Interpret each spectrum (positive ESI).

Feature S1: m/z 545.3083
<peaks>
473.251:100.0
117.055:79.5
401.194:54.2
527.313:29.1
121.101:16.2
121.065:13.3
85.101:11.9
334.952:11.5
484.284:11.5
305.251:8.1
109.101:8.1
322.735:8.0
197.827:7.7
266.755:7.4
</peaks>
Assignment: Ion formula probably C29H46NaO8+. Confidence 0.79. Retention 20.6 min.
Fragment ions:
473.251 C25H38NaO7+ (C4H8O lost)
401.194 C21H30NaO6+ (C8H16O2 lost)
121.101 C9H13+
121.065 C8H9O+
117.055 C5H9O3+
109.101 C8H13+
85.101 C6H13+

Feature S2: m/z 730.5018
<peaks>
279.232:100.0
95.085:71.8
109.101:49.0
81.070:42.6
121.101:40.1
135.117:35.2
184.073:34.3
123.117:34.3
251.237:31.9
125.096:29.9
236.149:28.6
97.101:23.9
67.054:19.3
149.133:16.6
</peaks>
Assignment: Likely formula C39H72NO9P ([M+H]+, ion C39H73NO9P+). Confidence 0.75. Retention 21.6 min.
Fragment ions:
279.232 C18H31O2+
251.237 C17H31O+
236.149 C10H22NO5+
184.073 C5H15NO4P+
149.133 C11H17+
135.117 C10H15+
125.096 C8H13O+
123.117 C9H15+
121.101 C9H13+
109.101 C8H13+
97.101 C7H13+
95.085 C7H11+
81.070 C6H9+
67.054 C5H7+

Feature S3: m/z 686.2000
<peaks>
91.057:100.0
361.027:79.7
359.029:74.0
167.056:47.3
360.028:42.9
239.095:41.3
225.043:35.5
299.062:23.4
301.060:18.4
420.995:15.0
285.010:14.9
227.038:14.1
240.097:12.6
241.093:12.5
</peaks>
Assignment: Unassigned. Retention 21.6 min.

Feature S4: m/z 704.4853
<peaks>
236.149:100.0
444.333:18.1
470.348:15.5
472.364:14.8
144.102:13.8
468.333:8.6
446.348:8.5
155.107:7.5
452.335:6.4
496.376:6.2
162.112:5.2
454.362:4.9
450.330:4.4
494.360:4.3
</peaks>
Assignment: Low-mass fragments fit 162.112 C7H16NO3+, 155.107 C9H15O2+, 144.102 C7H14NO2+. Retention 21.6 min.

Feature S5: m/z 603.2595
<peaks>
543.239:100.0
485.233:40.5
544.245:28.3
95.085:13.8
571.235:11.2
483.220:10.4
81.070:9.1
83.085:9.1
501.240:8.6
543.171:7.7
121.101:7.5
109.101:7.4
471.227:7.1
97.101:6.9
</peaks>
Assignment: Mass differences fit CH4O to 571.235, C2H4O2 to 543.239. Low-mass fragments fit 121.101 C9H13+, 109.101 C8H13+, 97.101 C7H13+, 95.085 C7H11+, 83.085 C6H11+, 81.070 C6H9+. Retention 21.9 min.

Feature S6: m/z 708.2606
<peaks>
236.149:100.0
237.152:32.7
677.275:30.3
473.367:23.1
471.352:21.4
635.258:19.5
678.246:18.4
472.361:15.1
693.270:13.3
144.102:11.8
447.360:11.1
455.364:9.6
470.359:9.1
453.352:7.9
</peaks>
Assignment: Low-mass fragments fit 144.102 C7H14NO2+. Retention 22.1 min.

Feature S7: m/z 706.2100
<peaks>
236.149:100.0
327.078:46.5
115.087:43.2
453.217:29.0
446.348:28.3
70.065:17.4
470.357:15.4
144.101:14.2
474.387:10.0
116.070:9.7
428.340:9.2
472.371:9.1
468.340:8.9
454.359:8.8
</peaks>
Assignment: Low-mass fragments fit 116.070 C5H10NO2+, 115.087 C5H11N2O+, 70.065 C4H8N+. Often a marker: 70.065 (proline immonium); isomers are possible. Retention 22.3 min.

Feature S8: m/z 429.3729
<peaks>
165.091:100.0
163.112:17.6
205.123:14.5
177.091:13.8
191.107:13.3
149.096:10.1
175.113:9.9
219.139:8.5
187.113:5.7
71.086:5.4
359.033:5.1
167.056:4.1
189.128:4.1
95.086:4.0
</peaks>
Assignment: Likely formula C29H48O2 ([M+H]+, ion C29H49O2+). Confidence 0.70. Retention 24.4 min.
Structure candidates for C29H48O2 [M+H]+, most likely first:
C=C(C)CCCC(C)CCCC(C)CCCC1(C)CCc2c(C)c(O)c(C)c(C)c2O1 (30%)
C=C(C)C(CCC(C)CCCC(C)C)CCC1(C)CCc2c(C)c(O)c(C)c(C)c2O1 (3%)
other (67%)
Fragment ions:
219.139 C14H19O2+
205.123 C13H17O2+
191.107 C12H15O2+
187.113 C13H15O+
177.091 C11H13O2+
175.113 C12H15O+
165.091 C10H13O2+
163.112 C11H15O+
149.096 C10H13O+
95.086 C7H11+
71.086 C5H11+

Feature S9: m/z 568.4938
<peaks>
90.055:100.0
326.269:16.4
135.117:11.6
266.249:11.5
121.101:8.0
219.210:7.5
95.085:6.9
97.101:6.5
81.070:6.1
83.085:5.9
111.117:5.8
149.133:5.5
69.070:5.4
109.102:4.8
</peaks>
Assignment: Likely formula C34H65NO5 ([M+H]+, ion C34H66NO5+). Class: Carboxylic acids and derivatives. Confidence 0.96. Retention 24.8 min.
Structure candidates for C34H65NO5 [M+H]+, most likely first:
COC(=O)CNC(=O)CC(CCCCCCCCCCC(C)C)OC(=O)CCCCCCCCCCCC(C)C (in silico) (8%)
CCCCCCCCCCCCCC(CC(=O)NCC(=O)OC)OC(=O)CCCCCCCCCCCC(C)C (in silico) (7%)
other (85%)
Fragment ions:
326.269 C19H36NO3+
266.249 C17H32NO+
219.210 C16H27+
149.133 C11H17+
135.117 C10H15+
121.101 C9H13+
111.117 C8H15+
109.102 C8H13+
97.101 C7H13+
95.085 C7H11+
90.055 C3H8NO2+
83.085 C6H11+
81.070 C6H9+
69.070 C5H9+

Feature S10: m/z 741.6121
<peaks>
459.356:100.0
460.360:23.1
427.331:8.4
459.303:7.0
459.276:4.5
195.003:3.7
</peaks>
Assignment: Tentatively CCCCCCCC=CCC=CCCCCCCCCCCCCCC(=O)OC(CCCCCC)CCCCCC(=O)NC(CCCN)C(=O)O or a related isomer (C44H82N2O5, [M+Na]+). This ion alone may not settle the call. Confidence 0.51. Retention 24.8 min.
Fragment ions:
427.331 C25H44N2NaO2+

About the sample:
Source given for the study: environmental samples
MS platform: Q Exactive
Preparation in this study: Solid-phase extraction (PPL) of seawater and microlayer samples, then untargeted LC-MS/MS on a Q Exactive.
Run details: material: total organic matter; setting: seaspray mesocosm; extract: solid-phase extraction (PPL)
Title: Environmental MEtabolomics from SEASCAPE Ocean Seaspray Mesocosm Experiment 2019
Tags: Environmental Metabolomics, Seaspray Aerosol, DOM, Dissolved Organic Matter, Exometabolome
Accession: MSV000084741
